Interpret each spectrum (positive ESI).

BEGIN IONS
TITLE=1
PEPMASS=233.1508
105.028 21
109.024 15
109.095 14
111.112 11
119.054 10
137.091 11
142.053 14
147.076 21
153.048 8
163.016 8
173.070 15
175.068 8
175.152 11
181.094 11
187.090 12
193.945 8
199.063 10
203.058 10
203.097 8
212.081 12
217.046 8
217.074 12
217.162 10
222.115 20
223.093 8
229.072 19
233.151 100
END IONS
The ion is C13H22NaO2+. Another ion of the same compound would help confirm this. RT = 187 s

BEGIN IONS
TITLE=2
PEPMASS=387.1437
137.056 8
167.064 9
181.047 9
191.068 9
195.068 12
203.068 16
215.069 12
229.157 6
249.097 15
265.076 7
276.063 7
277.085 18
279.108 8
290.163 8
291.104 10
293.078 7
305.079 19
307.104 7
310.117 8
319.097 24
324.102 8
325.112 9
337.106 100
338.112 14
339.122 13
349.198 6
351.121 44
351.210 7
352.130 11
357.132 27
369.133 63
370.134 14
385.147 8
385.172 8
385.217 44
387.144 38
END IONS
Ion C21H23O7+, likely [M+H]+ of C21H22O7; structure open. Estimated probability 0.81. RT = 188 s.
Structure candidates for C21H22O7 [M+H]+, most likely first: COc1cc(C2Oc3c(OC)cc(C=CC=O)cc3C2CO)cc(OC)c1O (0.35); none of these (0.65)
Fragment ions: 181.047 = C9H9O4+; 191.068 = C11H11O3+ (loss of C10H12O4); 203.068 = C12H11O3+ (loss of C9H12O4); 215.069 = C13H11O3+ (loss of C8H12O4); 249.097 = C10H17O7+ (loss of C11H6); 277.085 = C18H13O3+ (loss of C3H10O4); 293.078 = C18H13O4+ (loss of C3H10O3); 305.079 = C19H13O4+ (loss of C2H10O3); 319.097 = C20H15O4+ (loss of CH8O3); 337.106 = C20H17O5+ (loss of CH6O2); 339.122 = C20H19O5+ (loss of CH4O2); 351.121 = C21H19O5+ (loss of 2 H2O); 357.132 = C20H21O6+ (loss of CH2O); 369.133 = C21H21O6+ (loss of H2O); 387.144 = C21H23O7+ (precursor)

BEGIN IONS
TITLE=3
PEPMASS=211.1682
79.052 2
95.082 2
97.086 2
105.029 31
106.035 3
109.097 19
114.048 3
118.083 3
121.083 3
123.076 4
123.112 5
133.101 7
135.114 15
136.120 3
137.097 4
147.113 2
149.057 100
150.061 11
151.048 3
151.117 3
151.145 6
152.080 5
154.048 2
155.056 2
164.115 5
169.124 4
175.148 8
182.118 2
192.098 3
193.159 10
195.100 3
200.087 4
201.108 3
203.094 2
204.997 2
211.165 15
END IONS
The ion is C13H23O2+. This scan alone may not settle the call. Some main peaks are unassigned, so the spectrum may be mixed. RT = 188 s

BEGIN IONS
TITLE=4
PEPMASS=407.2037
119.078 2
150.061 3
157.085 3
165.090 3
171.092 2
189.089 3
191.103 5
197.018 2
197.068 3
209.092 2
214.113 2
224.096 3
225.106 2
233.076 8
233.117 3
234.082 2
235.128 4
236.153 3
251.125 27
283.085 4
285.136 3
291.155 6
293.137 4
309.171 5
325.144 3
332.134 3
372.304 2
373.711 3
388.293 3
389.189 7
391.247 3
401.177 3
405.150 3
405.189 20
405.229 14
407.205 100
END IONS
Best ion formula, uncertain: C22H31O7+. This scan alone may not settle the call. RT = 188 s

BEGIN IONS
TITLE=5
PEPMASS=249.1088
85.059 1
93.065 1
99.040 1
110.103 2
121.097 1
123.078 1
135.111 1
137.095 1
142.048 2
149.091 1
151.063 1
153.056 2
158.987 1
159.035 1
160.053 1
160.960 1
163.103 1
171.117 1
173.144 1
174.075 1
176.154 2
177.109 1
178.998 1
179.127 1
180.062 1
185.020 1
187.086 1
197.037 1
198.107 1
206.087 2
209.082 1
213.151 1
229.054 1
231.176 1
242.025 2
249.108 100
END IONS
The ion is C12H18NaO4+. Another ion of the same compound would help confirm this. RT = 189 s

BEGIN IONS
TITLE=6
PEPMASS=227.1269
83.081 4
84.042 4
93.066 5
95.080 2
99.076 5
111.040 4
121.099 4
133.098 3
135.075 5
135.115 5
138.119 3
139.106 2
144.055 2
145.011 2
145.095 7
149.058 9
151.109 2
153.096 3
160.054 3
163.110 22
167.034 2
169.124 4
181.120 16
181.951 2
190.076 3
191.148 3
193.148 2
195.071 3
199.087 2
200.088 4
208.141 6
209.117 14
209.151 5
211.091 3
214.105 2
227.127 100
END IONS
The ion is C12H19O4+. Possibly formed in the source. RT = 189 s

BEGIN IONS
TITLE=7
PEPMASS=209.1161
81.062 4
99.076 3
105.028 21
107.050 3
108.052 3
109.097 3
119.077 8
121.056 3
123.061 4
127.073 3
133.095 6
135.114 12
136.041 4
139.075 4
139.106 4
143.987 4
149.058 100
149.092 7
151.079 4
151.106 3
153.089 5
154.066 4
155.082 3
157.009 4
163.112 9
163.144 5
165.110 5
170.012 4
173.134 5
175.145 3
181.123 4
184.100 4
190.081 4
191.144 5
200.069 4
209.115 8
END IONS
Best ion formula, uncertain: C12H17O3+. Estimated probability 0.60. RT = 189 s.
Structure candidates for C12H16O3 [M+H]+, most likely first: 2-propan-2-yloxyethyl benzoate, CC(C)OCCOC(=O)c1ccccc1 (0.11); 3-(4-propan-2-yloxyphenyl)propanoic acid, CC(C)Oc1ccc(CCC(=O)O)cc1 (0.07); none of these (0.82)
Fragment ions: 139.075 = C8H11O2+ (loss of C4H6O); 149.058 = C9H9O2+ (loss of C3H8O); 153.089 = C9H13O2+ (loss of C3H4O); 163.112 = C11H15O+ (loss of CH2O2); 181.123 = C11H17O2+ (loss of CO); 209.115 = C12H17O3+ (precursor)

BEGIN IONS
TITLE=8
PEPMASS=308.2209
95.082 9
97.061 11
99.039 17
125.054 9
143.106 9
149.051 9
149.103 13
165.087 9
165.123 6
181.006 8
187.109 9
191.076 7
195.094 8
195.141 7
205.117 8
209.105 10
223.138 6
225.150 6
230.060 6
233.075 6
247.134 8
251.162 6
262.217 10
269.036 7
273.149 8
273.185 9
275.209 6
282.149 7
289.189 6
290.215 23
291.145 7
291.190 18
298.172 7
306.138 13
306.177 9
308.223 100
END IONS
Best ion formula, uncertain: C18H30NO3+. RT = 190 s

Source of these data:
Species: Homo sapiens
Instrument: maXis
Material: skin
Clinical group: healthy
Project: DrugMetabolism
Tags: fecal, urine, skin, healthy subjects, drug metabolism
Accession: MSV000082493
